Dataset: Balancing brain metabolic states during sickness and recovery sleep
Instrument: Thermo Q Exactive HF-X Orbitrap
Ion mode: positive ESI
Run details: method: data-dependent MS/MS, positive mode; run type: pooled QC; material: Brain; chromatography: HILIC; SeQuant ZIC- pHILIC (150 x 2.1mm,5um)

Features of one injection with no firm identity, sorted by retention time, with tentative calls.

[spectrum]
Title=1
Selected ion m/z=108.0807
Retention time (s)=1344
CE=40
108.081, 100 (C7H10N+ (precursor))
80.049, 8 (C5H6N+ (loss of C2H4))
93.057, 8 (C6H7N+•)
92.058, 2
Annotation: Likely formula C7H9N ([M+H]+, ion C7H10N+).
Ranked candidates for C7H9N [M+H]+: 3-ethylpyridine, CCc1cccnc1 (0.41) | 2-ethylpyridine, CCc1ccccn1 (0.13) | 2,4-Lutidine, Cc1ccnc(C)c1 (0.09) | N-Methylaniline, CNc1ccccc1 (0.08) | not listed (0.29)

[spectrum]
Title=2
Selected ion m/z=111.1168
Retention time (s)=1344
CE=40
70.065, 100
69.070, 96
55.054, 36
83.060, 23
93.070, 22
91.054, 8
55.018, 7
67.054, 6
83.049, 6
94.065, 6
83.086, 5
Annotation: Mass differences fit C3H6 to 69.070, C4H8 to 55.054. Small ions: 83.086 C6H11+, 69.070 C5H9+, 67.054 C5H7+, 55.054 C4H7+. The spectrum may be mixed.

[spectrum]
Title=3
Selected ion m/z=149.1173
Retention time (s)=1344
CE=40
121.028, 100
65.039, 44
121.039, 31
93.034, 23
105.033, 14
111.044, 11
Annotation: Ion formula probably C7H17O3+. The spectrum may be mixed.

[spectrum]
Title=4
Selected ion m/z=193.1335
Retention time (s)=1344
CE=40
193.133, 100 (C11H17N2O+ (precursor))
115.964, 65
165.139, 64 (C10H17N2+ (loss of CO))
110.060, 16 (C6H8NO+ (loss of C5H9N))
97.088, 16
124.112, 15 (C8H14N+ (loss of C3H3NO))
133.974, 11
148.112, 10 (C10H14N+ (loss of CH3NO))
59.049, 10 (C3H7O+ (loss of C8H10N2))
125.083, 10
116.972, 9
107.085, 8 (C8H11+ (loss of C3H6N2O))
149.096, 8 (C10H13O+ (loss of CH4N2))
124.075, 8 (C7H10NO+ (loss of C4H7N))
176.107, 8 (C11H14NO+ (loss of NH3))
184.002, 7
135.116, 7 (C10H15+ (loss of CH2N2O))
82.065, 7 (C5H8N+ (loss of C6H9NO))
93.070, 6 (C7H9+ (loss of C4H8N2O))
109.065, 6 (C7H9O+ (loss of C4H8N2))
133.101, 6 (C10H13+ (loss of CH4N2O))
111.068, 5
Annotation: The ion is C11H17N2O+. The spectrum may be mixed.

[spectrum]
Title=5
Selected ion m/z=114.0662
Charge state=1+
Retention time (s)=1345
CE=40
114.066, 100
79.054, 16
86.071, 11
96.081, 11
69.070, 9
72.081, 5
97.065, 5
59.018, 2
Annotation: Ion formula probably C4H8N3O+. This spectrum alone may not be enough to confirm it. The spectrum may be mixed.

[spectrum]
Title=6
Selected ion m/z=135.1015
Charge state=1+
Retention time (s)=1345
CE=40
73.065, 100 (C4H9O+ (loss of C2H6O2))
59.049, 66 (C3H7O+ (loss of C3H8O2))
89.060, 16 (C4H9O2+ (loss of C2H6O))
107.085, 15
96.992, 11
Annotation: Tentatively 2-(2-Ethoxyethoxy)ethanol, CCOCCOCCO or a related isomer (C6H14O3, [M+H]+). Class: Organooxygen compounds.
Ranked candidates for C6H14O3 [M+H]+: 2-(2-Ethoxyethoxy)ethanol, CCOCCOCCO (0.46) | not listed (0.54)

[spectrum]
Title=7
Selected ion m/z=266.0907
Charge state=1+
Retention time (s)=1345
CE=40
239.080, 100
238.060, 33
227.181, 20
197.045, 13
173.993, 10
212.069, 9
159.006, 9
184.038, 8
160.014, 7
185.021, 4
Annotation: Mass differences fit HCN to 239.080, C2H4 to 238.060. Candidate ion formulas, none certain: C12H16ClF3N+ (score 0.08, explains 51%).

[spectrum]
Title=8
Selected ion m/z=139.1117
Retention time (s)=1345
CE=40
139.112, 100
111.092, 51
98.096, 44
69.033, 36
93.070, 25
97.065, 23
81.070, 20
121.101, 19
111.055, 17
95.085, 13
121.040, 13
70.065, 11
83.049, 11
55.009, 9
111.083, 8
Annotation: Mass differences fit H2O to 121.101, C3H6 to 97.065, C2H6O to 93.070. Small ions: 121.101 C9H13+, 111.092 C6H11N2+, 98.096 C6H12N+, 97.065 C6H9O+, 95.085 C7H11+, 93.070 C7H9+, 83.049 C5H7O+, 81.070 C6H9+, 70.065 C4H8N+, 69.033 C4H5O+. The spectrum may be mixed.

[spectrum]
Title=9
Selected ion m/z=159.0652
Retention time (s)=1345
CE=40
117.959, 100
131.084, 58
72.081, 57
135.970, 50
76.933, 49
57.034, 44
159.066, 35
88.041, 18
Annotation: Ion formula probably C7H11O4+.

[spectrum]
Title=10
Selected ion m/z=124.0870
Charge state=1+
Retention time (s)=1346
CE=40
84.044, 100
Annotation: Ion formula probably C6H10N3+. Some main peaks are unassigned, so the spectrum may be mixed.

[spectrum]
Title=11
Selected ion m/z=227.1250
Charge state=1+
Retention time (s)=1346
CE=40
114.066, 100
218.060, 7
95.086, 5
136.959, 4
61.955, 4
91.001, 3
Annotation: Possibly a dimer of the ion at 114.066. Small ions: 114.066 C4H8N3O+. Candidate ion formulas, none certain: C8H15N6O2+ (score 0.49, explains 59%).

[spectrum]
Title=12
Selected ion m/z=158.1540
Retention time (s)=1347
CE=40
158.154, 100 (C9H20NO+ (precursor))
102.091, 26 (C5H12NO+ (loss of C4H8))
88.039, 19
112.076, 12
57.070, 8 (C4H9+ (loss of C5H11NO))
58.065, 4 (C3H8N+ (loss of C6H12O))
99.008, 3
116.962, 3
75.935, 2
70.029, 2
134.972, 2
140.071, 1
59.049, 1 (C3H7O+ (loss of C6H13N))
69.034, 1 (C4H5O+ (loss of C5H15N))
70.938, 1
104.981, 1
95.086, 1
Annotation: Ion formula probably C9H20NO+.

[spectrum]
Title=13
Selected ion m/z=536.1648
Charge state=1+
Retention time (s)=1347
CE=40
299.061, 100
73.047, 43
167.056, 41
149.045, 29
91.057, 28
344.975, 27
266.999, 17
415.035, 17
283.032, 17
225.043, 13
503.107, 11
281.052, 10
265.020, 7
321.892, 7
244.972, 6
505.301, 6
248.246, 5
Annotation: Likely siloxane background ion.

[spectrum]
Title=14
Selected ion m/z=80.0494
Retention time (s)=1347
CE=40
80.049, 100 (C5H6N+ (precursor))
53.039, 1 (C4H5+ (loss of HCN))
57.059, 1
Annotation: The ion is C5H6N+. A better scan would help confirm this.

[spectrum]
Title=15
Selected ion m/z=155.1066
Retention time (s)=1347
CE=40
114.091, 100
98.984, 97
109.101, 67 (C8H13+ (loss of CH2O2))
83.049, 47 (C5H7O+ (loss of C4H8O))
95.085, 39 (C7H11+ (loss of C2H4O2))
67.054, 37 (C5H7+ (loss of C4H8O2))
113.059, 36 (C6H9O2+ (loss of C3H6))
127.075, 35 (C7H11O2+ (loss of C2H4))
111.044, 27 (C6H7O2+ (loss of C3H8))
155.106, 27 (C9H15O2+ (precursor))
99.044, 27 (C5H7O2+ (loss of C4H8))
55.054, 19 (C4H7+ (loss of C5H8O2))
137.096, 19 (C9H13O+ (loss of H2O))
69.070, 18 (C5H9+ (loss of C4H6O2))
93.069, 15 (C7H9+ (loss of C2H6O2))
81.070, 14 (C6H9+ (loss of C3H6O2))
109.065, 13 (C7H9O+ (loss of C2H6O))
57.034, 12 (C3H5O+ (loss of C6H10O))
97.065, 12 (C6H9O+ (loss of C3H6O))
85.065, 11 (C5H9O+ (loss of C4H6O))
69.034, 11 (C4H5O+ (loss of C5H10O))
138.091, 11
Annotation: Likely formula C9H14O2 ([M+H]+, ion C9H15O2+). The spectrum may be mixed.

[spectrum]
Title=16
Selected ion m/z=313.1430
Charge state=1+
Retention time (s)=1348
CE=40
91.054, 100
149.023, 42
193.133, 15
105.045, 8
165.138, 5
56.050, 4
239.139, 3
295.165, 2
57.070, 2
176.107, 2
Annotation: Small ions: 165.138 C10H17N2+, 105.045 C6H5N2+, 91.054 C7H7+. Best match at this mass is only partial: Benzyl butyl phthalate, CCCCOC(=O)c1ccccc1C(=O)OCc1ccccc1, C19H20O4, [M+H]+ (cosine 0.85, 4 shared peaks).

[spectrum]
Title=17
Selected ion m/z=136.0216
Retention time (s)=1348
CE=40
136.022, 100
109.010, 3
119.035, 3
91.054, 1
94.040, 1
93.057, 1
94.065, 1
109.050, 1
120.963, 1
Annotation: Ion formula probably C7H6NS+. The spectrum may be mixed.

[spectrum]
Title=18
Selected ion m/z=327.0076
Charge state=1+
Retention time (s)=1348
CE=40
98.984, 100
57.070, 73 (C4H9+)
127.112, 45 (C8H15O+ (loss of CH4Cl3O3P))
174.992, 19
109.101, 14 (C8H13+)
67.054, 9 (C5H7+)
251.000, 6
226.216, 4
309.160, 3
116.995, 2
233.036, 2
250.185, 2
Annotation: Ion formula probably C9H19Cl3O4P+. The spectrum may be mixed.

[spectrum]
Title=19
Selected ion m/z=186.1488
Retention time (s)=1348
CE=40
93.070, 100 (C7H9+ (loss of C3H11NO2))
133.101, 54 (C10H13+ (loss of 2 H2O + NH3))
107.085, 53 (C8H11+ (loss of C2H9NO2))
161.001, 41
151.111, 36 (C10H15O+ (loss of H2O + NH3))
126.055, 31
67.055, 19 (C5H7+ (loss of C5H13NO2))
Annotation: Likely formula C10H16O2 ([M+NH4]+, ion C10H20NO2+).

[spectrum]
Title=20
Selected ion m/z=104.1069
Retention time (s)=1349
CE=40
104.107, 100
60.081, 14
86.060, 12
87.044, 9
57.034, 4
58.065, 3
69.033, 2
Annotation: [M]+ of C5H14NO; best candidate, uncertain: Choline, C[N+](C)(C)CCO. The spectrum may be mixed.

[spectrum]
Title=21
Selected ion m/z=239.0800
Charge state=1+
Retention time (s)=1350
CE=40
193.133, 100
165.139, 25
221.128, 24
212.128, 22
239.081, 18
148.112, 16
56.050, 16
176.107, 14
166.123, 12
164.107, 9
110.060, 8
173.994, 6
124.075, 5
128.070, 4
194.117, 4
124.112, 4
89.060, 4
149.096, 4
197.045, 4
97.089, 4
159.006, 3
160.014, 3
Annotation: Small ions: 124.075 C7H10NO+, 110.060 C6H8NO+, 56.050 C3H6N+. The spectrum may be mixed.

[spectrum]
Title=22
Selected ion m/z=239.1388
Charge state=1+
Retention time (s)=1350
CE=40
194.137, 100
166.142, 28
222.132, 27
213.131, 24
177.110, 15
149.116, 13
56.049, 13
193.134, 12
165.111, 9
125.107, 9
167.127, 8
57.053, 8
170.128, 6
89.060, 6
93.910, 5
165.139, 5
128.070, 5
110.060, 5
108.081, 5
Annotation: Ion formula probably C12H19N2O3+. Another ion of the same compound would help confirm this. Some main peaks are unassigned, so the spectrum may be mixed.
